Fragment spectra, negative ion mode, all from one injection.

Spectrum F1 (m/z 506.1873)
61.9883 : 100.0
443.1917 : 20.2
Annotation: Candidate ion formulas, none certain: C21H32NO13- (score 0.88, explains 86%). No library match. CE 27.5.

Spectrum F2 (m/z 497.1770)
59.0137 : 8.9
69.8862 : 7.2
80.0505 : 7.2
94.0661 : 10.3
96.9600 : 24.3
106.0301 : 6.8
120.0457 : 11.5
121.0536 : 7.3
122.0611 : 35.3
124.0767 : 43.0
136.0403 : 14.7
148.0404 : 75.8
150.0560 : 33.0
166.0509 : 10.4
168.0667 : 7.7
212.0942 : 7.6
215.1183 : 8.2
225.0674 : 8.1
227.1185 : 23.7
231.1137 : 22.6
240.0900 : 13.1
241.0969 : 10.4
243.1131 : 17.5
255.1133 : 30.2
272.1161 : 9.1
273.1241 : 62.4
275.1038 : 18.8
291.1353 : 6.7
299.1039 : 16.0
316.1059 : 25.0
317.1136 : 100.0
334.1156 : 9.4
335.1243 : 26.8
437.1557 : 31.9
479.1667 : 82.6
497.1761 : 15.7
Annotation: Tentative composition C22H29N2O11-. CE 27.5.
Annotated peaks: 497.1761 C22H29N2O11- (precursor) | 479.1667 C22H27N2O10- (loss of H2O) | 437.1557 C20H25N2O9- (loss of C2H4O2) | 335.1243 C16H19N2O6- (loss of C6H10O5) | 334.1156 C13H20NO9- (loss of C9H9NO2) | 317.1136 C16H17N2O5- (loss of C6H12O6) | 316.1059 C13H18NO8- (loss of C9H11NO3) | 299.1039 C16H15N2O4- (loss of C6H14O7) | 291.1353 C15H19N2O4- | 275.1038 C14H15N2O4- | 273.1241 C15H17N2O3- | 255.1133 C15H15N2O2- | 241.0969 C11H15NO5-• | 240.0900 C14H12N2O2-• | 231.1137 C13H15N2O2- | 227.1185 C14H15N2O- | 225.0674 C13H9N2O2- | 212.0942 C10H14NO4- | 168.0667 C8H10NO3- | 166.0509 C8H8NO3- | 150.0560 C8H8NO2- | 148.0404 C8H6NO2- | 136.0403 C7H6NO2- | 124.0767 C7H10NO- | 122.0611 C7H8NO- | 120.0457 C7H6NO- | 106.0301 C6H4NO- | 94.0661 C6H8N- | 80.0505 C5H6N- | 59.0137 C2H3O2-

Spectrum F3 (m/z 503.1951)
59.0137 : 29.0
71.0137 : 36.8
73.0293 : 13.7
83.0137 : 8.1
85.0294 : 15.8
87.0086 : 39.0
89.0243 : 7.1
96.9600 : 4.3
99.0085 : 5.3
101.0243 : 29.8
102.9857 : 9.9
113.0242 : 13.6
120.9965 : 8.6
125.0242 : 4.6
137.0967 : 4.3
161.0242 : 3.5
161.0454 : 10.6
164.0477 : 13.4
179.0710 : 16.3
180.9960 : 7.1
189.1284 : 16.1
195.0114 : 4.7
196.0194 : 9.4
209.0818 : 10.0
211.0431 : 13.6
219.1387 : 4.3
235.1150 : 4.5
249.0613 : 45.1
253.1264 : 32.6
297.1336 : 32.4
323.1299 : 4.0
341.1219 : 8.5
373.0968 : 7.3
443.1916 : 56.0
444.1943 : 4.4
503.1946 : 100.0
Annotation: Candidate ion formulas, none certain: C23H35O10S- (score 0.83, explains 100%). Top candidate: [M-H]- of C23H36O10S. If C23H35O10S-: fragments: 443.1916 C21H31O10-, 373.0968 C16H21O8S-, 341.1219 C20H21O3S-, 323.1299 C20H19O4-, 297.1336 C15H21O6-, 253.1264 C14H21O2S-, 249.0613 C9H13O8-, 219.1387 C14H19O2-, 211.0431 C10H11O3S-, 209.0818 C11H13O4-, 189.1284 C13H17O-, 180.9960 C8H5O3S-, 179.0710 C10H11O3-, 161.0454 C6H9O5-, 161.0242 C9H5O3-, 137.0967 C9H13O-, 125.0242 C6H5O3-, 120.9965 C3H5O3S-, 113.0242 C5H5O3-, 102.9857 C3H3O2S-, 101.0243 C4H5O3-, 99.0085 C4H3O3-, 96.9600 HO4S-, 89.0243 C3H5O3-, 87.0086 C3H3O3-, 85.0294 C4H5O2-, 83.0137 C4H3O2-, 73.0293 C3H5O2-, 71.0137 C3H3O2-, 59.0137 C2H3O2-. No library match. CE 27.5.

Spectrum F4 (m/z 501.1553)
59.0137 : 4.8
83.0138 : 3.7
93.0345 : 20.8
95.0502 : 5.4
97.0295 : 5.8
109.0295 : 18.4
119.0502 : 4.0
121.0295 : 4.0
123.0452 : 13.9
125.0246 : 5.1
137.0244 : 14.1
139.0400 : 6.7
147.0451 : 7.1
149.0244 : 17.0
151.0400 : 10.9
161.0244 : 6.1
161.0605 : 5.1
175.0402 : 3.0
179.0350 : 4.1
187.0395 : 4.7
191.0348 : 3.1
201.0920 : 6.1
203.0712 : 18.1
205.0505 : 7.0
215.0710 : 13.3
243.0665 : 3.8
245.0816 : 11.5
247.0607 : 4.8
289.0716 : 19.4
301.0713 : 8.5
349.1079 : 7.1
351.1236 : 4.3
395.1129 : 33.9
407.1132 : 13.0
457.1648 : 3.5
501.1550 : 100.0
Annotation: Tentative composition C29H25O8-. CE 27.5.
Annotated peaks: 501.1550 C29H25O8- (precursor) | 457.1648 C28H25O6- (loss of CO2) | 407.1132 C23H19O7- (loss of C6H6O) | 395.1129 C22H19O7- (loss of C7H6O) | 351.1236 C21H19O5- (loss of C8H6O3) | 349.1079 C21H17O5- (loss of C8H8O3) | 301.0713 C16H13O6- | 289.0716 C15H13O6- | 247.0607 C13H11O5- | 245.0816 C14H13O4- | 243.0665 C14H11O4- | 215.0710 C13H11O3- | 205.0505 C11H9O4- | 203.0712 C12H11O3- | 201.0920 C13H13O2- | 191.0348 C10H7O4- | 187.0395 C11H7O3- | 179.0350 C9H7O4- | 175.0402 C10H7O3- | 161.0605 C10H9O2- | 161.0244 C9H5O3- | 151.0400 C8H7O3- | 149.0244 C8H5O3- | 147.0451 C9H7O2- | 139.0400 C7H7O3- | 137.0244 C7H5O3- | 125.0246 C6H5O3- | 123.0452 C7H7O2- | 121.0295 C7H5O2- | 119.0502 C8H7O- | 109.0295 C6H5O2- | 97.0295 C5H5O2- | 95.0502 C6H7O- | 93.0345 C6H5O- | 83.0138 C4H3O2- | 59.0137 C2H3O2-

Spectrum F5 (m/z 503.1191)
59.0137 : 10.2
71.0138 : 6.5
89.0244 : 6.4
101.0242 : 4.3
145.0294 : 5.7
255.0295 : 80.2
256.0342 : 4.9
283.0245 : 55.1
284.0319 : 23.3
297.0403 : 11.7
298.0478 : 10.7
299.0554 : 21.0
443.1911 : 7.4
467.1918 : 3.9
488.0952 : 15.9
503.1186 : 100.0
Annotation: [M-H]- of C24H24O12; a weak lead is Rhamnocitrin 3-(6''-acetylglucoside), COc1cc(O)c2c(=O)c(OC3OC(COC(C)=O)C(O)C(O)C3O)c(-c3ccc(O)cc3)oc2c1 or something close to it. Likely class: Flavonoids. CE 27.5.
Possible structures for C24H24O12 [M-H]- (probability): Rhamnocitrin 3-(6''-acetylglucoside), COc1cc(O)c2c(=O)c(OC3OC(COC(C)=O)C(O)C(O)C3O)c(-c3ccc(O)cc3)oc2c1: 5% | COc1ccc(-c2oc3cc(O)cc(O)c3c(=O)c2OC2OC(COC(C)=O)C(O)C(O)C2O)cc1 (in silico): 5% | COc1ccc(-c2oc3cc(OC4OC(COC(C)=O)C(O)C(O)C4O)cc(O)c3c(=O)c2O)cc1: 4% | other: 86%
Annotated peaks: 503.1186 C24H23O12- (precursor) | 488.0952 C23H20O12-• | 299.0554 C16H11O6- | 298.0478 C16H10O6-• | 297.0403 C16H9O6- | 284.0319 C15H8O6-• | 145.0294 C9H5O2- | 101.0242 C4H5O3- | 89.0244 C3H5O3- | 71.0138 C3H3O2- | 59.0137 C2H3O2-

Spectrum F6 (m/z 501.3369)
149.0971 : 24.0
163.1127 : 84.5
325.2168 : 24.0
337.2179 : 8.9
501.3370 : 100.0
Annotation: [M-H]- of C34H46O3; a weak lead is Cc1cc(Cc2cc(C(C)(C)C)cc(Cc3cc(C)cc(C(C)(C)C)c3O)c2O)c(O)c(C(C)(C)C)c1 or something close to it. Likely class: Benzene and substituted derivatives. CE 27.5.
Possible structures for C34H46O3 [M-H]- (probability): Cc1cc(Cc2cc(C(C)(C)C)cc(Cc3cc(C)cc(C(C)(C)C)c3O)c2O)c(O)c(C(C)(C)C)c1: 42% | Cc1cc(C(C)(C)C)cc(Cc2cc(C(C)(C)C)cc(Cc3cc(C(C)(C)C)cc(C)c3O)c2O)c1O: 29% | Cc1cc(Cc2ccc(C(C)(C)C)c(Cc3cc(C)cc(C(C)(C)C)c3O)c2O)c(O)c(C(C)(C)C)c1: 4% | other: 25%
Annotated peaks: 501.3370 C34H45O3- (precursor) | 337.2179 C23H29O2- (loss of C11H16O) | 325.2168 C22H29O2- (loss of C12H16O) | 163.1127 C11H15O- | 149.0971 C10H13O-

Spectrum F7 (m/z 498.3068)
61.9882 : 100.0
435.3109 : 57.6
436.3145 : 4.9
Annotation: Tentative composition C26H44NO8-. CE 27.5.

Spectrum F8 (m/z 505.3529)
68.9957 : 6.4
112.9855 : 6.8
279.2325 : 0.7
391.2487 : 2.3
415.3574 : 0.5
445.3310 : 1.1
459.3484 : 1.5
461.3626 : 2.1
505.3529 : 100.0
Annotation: Ion formula C30H49O6-; adduct and structure open. CE 27.5.

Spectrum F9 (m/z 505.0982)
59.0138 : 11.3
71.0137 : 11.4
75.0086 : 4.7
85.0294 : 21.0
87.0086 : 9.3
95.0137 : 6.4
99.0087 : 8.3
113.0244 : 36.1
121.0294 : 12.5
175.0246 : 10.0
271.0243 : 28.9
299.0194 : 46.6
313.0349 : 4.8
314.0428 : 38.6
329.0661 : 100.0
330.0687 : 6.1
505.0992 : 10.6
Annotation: [M-H]- of C23H22O13; probably 7-GlcA tricin, COc1cc(-c2cc(=O)c3c(O)cc(OC4OC(C(=O)O)C(O)C(O)C4O)cc3o2)cc(OC)c1O or a near isomer. Likely class: Flavonoids. CE 27.5.
Possible structures for C23H22O13 [M-H]- (probability): 7-GlcA tricin, COc1cc(-c2cc(=O)c3c(O)cc(OC4OC(C(=O)O)C(O)C(O)C4O)cc3o2)cc(OC)c1O: 20% | other: 80%
Annotated peaks: 505.0992 C23H21O13- (precursor) | 329.0661 C17H13O7- (loss of C6H8O6) | 314.0428 C16H10O7-• | 313.0349 C16H9O7- (loss of C7H12O6) | 175.0246 C6H7O6- | 121.0294 C7H5O2- | 113.0244 C5H5O3- | 99.0087 C4H3O3- | 95.0137 C5H3O2- | 87.0086 C3H3O3- | 85.0294 C4H5O2- | 75.0086 C2H3O3- | 71.0137 C3H3O2- | 59.0138 C2H3O2-

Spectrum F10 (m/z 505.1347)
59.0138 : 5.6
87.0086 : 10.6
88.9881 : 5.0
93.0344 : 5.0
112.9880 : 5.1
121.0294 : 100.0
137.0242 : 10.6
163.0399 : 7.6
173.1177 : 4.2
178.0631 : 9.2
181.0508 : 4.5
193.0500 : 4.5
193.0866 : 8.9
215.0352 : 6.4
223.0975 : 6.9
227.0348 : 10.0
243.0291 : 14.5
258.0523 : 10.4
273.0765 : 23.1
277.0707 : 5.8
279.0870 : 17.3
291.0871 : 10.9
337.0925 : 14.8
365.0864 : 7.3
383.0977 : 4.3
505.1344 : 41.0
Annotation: Tentative composition C24H25O12-. CE 27.5.
Annotated peaks: 505.1344 C24H25O12- (precursor) | 383.0977 C17H19O10- (loss of C7H6O2) | 337.0925 C16H17O8- (loss of C8H8O4) | 291.0871 C15H15O6- | 279.0870 C14H15O6- | 273.0765 C15H13O5- | 227.0348 C13H7O4- | 223.0975 C12H15O4- | 215.0352 C12H7O4- | 193.0866 C11H13O3- | 193.0500 C10H9O4- | 181.0508 C9H9O4- | 173.1177 C9H17O3- | 163.0399 C9H7O3- | 137.0242 C7H5O3- | 121.0294 C7H5O2- | 112.9880 C4HO4- | 93.0344 C6H5O- | 88.9881 C2HO4- | 87.0086 C3H3O3- | 59.0138 C2H3O2-

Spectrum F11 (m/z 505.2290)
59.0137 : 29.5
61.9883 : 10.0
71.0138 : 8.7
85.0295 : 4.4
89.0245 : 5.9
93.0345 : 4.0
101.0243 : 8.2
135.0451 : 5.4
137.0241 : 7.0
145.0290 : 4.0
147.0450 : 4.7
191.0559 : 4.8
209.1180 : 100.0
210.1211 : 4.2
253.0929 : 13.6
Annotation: Tentative composition C23H37O12-. CE 27.5.
Annotated peaks: 253.0929 C9H17O8- | 209.1180 C12H17O3- | 191.0559 C7H11O6- | 147.0450 C9H7O2- | 145.0290 C9H5O2- | 137.0241 C7H5O3- | 135.0451 C8H7O2- | 101.0243 C4H5O3- | 93.0345 C6H5O- | 89.0245 C3H5O3- | 85.0295 C4H5O2- | 71.0138 C3H3O2- | 59.0137 C2H3O2-

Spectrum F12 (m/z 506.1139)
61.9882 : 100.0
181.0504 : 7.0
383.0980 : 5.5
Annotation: Candidate ion formulas, none certain: C23H24NO10S- (score 0.10, explains 96%). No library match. CE 27.5.

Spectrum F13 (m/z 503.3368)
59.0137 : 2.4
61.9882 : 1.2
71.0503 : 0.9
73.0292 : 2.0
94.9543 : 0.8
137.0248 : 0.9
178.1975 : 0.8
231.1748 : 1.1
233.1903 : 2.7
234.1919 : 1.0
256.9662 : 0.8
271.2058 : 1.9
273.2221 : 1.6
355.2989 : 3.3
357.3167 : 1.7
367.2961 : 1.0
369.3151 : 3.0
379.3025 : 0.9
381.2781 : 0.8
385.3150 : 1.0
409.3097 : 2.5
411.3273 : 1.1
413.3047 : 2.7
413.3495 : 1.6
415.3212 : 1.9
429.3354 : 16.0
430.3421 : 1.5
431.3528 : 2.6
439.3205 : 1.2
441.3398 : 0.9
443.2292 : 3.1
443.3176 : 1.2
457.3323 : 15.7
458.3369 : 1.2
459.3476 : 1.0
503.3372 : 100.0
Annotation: Ion formula C30H47O6-; adduct and structure open. CE 27.5.

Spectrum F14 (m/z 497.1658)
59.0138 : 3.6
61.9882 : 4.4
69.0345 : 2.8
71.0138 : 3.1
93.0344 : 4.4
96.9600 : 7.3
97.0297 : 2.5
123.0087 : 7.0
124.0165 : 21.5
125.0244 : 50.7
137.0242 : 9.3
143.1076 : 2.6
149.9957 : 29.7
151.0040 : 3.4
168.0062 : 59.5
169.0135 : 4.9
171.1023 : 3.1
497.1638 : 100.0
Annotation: By mass alone: 71.0138 C3H3O2-, 59.0138 C2H3O2-. No confident formula. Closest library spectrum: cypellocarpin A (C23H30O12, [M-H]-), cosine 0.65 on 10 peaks; too weak to name it. CE 27.5.

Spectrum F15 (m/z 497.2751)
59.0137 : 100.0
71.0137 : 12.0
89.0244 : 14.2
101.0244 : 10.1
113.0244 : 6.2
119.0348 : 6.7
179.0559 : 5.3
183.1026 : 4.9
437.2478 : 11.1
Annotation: Tentative composition C26H41O9-. CE 27.5.
Annotated peaks: 183.1026 C10H15O3- | 179.0559 C6H11O6- | 119.0348 C4H7O4- | 113.0244 C5H5O3- | 101.0244 C4H5O3- | 89.0244 C3H5O3- | 71.0137 C3H3O2- | 59.0137 C2H3O2-

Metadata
Source given for the study: Salix chienii
Instrument: Q Exactive
Project: Reference metabolome of Salix chienii, several tissues, redundant spectra removed
